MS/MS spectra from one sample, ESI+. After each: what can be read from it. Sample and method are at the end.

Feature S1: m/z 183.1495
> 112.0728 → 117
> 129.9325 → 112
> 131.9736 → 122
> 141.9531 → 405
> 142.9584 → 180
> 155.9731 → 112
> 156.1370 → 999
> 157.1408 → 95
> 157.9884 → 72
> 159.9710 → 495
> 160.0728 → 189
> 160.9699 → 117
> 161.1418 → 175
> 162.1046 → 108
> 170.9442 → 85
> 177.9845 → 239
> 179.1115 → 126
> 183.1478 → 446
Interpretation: Composition C10H19N2O+; not identified further. This scan alone may not settle the call. Much of the strong signal is not assigned to this ion. Observed at 155 s.

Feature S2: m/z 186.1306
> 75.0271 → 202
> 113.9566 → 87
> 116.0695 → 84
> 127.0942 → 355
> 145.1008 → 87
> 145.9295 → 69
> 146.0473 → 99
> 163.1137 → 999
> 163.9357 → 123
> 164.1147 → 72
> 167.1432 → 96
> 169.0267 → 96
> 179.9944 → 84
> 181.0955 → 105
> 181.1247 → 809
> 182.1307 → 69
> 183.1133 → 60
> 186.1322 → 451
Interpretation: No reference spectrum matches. Formula: undetermined. Observed at 157 s.

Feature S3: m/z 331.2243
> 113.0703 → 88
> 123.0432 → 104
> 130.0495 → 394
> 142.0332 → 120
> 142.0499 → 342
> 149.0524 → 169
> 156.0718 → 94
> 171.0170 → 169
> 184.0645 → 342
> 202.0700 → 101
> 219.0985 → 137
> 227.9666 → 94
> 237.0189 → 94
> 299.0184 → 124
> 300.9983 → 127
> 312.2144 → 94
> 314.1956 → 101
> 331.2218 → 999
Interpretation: Tentative composition C16H31N2O5+. This scan alone may not settle the call. Observed at 158 s.

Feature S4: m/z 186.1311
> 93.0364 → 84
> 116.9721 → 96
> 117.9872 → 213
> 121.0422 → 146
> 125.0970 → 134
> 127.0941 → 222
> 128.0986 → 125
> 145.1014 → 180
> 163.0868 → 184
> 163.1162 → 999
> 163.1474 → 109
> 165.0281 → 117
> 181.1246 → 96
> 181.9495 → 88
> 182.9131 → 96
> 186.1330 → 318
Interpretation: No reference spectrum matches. Formula: undetermined. Observed at 159 s.

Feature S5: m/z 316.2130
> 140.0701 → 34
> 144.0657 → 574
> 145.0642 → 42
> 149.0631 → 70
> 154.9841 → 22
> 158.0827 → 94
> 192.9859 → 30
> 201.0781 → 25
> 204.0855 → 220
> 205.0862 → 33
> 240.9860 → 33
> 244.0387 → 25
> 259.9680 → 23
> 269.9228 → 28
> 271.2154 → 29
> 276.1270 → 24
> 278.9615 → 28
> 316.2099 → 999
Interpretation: Tentative composition C16H30NO5+. Confidence 0.53. Observed at 160 s.
Peak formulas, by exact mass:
- 140.0701 C7H10NO2+ (loss of C9H20O3)
- 144.0657 C6H10NO3+ (loss of C10H20O2)
- 145.0642 C10H9O+ (loss of C6H21NO4)
- 204.0855 C8H14NO5+ (loss of C8H16)
- 316.2099 C16H30NO5+ (precursor)

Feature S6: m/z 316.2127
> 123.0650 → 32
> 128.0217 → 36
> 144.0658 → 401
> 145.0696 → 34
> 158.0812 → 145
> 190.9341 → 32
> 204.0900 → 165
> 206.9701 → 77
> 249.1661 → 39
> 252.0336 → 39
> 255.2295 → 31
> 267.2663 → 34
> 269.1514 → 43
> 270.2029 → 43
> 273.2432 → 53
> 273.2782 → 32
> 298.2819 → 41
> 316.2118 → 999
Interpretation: Tentative composition C16H30NO5+. Confidence 0.68. Observed at 161 s.
Peak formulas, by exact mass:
- 123.0650 C4H11O4+ (loss of C12H19NO)
- 144.0658 C6H10NO3+ (loss of C10H20O2)
- 158.0812 C7H12NO3+ (loss of C9H18O2)
- 316.2118 C16H30NO5+ (precursor)

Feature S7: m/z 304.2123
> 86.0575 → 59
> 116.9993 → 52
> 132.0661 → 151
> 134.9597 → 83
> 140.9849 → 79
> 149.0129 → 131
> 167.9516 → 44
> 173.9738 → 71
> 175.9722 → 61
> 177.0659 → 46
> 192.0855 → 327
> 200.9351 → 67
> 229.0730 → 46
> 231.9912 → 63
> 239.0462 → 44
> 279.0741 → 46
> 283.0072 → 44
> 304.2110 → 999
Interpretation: Composition C15H30NO5+; not identified further. This scan alone may not settle the call. Observed at 161 s.

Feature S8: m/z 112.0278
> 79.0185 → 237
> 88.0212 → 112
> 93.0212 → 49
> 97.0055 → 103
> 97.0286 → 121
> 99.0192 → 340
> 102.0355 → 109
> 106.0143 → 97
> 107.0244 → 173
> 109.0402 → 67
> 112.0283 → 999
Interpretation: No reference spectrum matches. Formula: undetermined. Observed at 163 s.

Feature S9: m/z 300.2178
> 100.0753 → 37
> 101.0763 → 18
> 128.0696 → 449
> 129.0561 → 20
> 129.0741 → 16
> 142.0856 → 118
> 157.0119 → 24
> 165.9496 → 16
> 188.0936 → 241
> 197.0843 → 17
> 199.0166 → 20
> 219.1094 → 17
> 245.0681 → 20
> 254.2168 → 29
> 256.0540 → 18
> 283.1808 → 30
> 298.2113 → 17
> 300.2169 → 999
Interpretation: Likely formula C16H29NO4 ([M+H]+, ion C16H30NO4+). This scan alone may not settle the call. Confidence 0.70. Observed at 168 s.
Peak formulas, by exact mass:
- 100.0753 C5H10NO+
- 128.0696 C6H10NO2+ (loss of C10H20O2)
- 142.0856 C7H12NO2+ (loss of C9H18O2)
- 300.2169 C16H30NO4+ (precursor)

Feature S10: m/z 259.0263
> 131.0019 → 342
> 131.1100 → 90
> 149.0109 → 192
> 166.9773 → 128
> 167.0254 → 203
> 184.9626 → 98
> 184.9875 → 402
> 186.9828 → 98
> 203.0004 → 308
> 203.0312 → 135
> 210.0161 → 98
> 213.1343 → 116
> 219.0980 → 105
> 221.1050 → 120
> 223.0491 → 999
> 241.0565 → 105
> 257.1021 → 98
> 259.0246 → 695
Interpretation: Tentative composition C13H8ClN2O2+. Observed at 180 s.

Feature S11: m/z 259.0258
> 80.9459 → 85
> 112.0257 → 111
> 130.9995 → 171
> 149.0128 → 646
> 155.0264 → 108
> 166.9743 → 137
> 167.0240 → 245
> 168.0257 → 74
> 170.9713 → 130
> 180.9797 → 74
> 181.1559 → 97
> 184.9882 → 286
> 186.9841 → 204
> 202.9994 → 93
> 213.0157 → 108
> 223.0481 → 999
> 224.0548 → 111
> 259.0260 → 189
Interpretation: Reads as metal adduct ion. Confidence 0.63. Observed at 181 s.

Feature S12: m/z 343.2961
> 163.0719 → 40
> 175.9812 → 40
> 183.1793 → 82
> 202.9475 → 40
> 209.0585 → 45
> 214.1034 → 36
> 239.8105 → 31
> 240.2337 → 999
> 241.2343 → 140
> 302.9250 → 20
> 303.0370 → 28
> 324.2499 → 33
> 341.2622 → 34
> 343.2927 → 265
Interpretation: Composition C19H39N2O3+; not identified further. This scan alone may not settle the call. Observed at 185 s.

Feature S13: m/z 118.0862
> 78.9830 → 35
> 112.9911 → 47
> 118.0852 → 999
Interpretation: Tentative composition C5H12NO2+. This scan alone may not settle the call. Observed at 189 s.

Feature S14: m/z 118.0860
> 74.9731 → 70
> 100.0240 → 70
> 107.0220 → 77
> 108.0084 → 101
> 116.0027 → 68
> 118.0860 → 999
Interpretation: Composition C5H12NO2+; not identified further. Observed at 190 s.

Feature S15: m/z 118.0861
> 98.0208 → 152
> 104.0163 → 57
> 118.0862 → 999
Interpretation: Tentative composition C5H12NO2+. Observed at 191 s.

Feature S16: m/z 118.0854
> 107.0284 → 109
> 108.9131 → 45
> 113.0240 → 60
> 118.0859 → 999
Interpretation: Tentative composition C5H12NO2+. This scan alone may not settle the call. Observed at 192 s.

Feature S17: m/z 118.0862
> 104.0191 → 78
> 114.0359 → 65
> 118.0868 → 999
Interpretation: Tentative composition C5H12NO2+. This scan alone may not settle the call. Observed at 193 s.

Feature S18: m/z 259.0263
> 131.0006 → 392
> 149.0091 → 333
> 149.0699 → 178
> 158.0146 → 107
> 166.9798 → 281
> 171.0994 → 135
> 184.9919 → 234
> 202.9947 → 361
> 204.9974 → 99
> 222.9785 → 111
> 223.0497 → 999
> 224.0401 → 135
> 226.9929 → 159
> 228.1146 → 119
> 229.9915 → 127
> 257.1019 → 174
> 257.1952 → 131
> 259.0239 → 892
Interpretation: Probably not a sample metabolite as such: iron adduct ion, FeC9H15O5+. This scan alone may not settle the call. Confidence 0.62. Observed at 194 s.

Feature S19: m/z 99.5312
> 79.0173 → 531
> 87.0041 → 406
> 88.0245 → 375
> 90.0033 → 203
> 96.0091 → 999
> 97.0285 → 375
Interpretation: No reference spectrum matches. Formula: undetermined. Observed at 198 s.

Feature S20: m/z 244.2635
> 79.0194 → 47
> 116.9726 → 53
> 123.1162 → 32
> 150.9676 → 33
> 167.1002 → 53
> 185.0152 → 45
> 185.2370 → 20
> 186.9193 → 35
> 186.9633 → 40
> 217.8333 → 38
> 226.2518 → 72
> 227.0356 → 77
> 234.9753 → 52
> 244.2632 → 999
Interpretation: Tentative composition C15H34NO+. This scan alone may not settle the call. Observed at 201 s.

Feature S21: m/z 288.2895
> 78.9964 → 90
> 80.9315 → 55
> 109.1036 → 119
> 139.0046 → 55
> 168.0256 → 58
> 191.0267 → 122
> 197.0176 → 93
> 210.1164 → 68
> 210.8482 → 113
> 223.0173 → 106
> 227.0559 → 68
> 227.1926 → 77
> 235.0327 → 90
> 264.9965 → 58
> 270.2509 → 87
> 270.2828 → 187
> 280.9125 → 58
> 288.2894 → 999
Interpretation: Tentative composition C17H38NO2+. Observed at 201 s.

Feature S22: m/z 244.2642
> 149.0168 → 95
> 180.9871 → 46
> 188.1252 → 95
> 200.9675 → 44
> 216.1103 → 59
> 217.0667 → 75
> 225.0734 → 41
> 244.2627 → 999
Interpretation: Tentative composition C15H34NO+. This scan alone may not settle the call. Observed at 202 s.

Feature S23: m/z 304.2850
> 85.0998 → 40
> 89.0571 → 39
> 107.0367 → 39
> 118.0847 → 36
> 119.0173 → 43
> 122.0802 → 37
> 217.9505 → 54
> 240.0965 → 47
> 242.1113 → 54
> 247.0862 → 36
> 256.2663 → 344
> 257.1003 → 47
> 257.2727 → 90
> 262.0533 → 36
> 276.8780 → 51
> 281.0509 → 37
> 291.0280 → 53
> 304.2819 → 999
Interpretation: Tentative composition C17H38NO3+. This scan alone may not settle the call. Observed at 203 s.

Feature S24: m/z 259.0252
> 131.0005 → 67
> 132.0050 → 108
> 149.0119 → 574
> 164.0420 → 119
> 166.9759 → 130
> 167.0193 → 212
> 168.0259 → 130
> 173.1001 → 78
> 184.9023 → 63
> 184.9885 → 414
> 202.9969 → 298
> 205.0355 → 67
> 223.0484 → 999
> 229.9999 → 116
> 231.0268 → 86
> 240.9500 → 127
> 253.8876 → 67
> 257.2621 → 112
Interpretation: Reads as metal adduct ion. Confidence 0.63. Observed at 213 s.

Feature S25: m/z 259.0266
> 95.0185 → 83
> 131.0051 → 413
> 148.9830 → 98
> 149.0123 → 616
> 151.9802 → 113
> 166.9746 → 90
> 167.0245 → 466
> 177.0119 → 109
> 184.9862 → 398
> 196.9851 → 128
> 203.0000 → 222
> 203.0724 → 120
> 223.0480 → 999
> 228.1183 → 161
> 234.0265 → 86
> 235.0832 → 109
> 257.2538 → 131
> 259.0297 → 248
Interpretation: Reads as metal adduct ion. Confidence 0.63. Observed at 218 s.

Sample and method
Organism: Mus musculus
MS platform: Bruker impact HD (Q-TOF)
Study design: Untargeted metabolomics of maternal and fetal samples from mice at embryonic day 15.5 in a maternal immune stimulation (MIA) pregnancy model.
Sample: time: embryonic day 15.5
Data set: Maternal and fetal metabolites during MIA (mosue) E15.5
Keywords: pregnancy, microbiome, fetomaternal, E15.5
Accession: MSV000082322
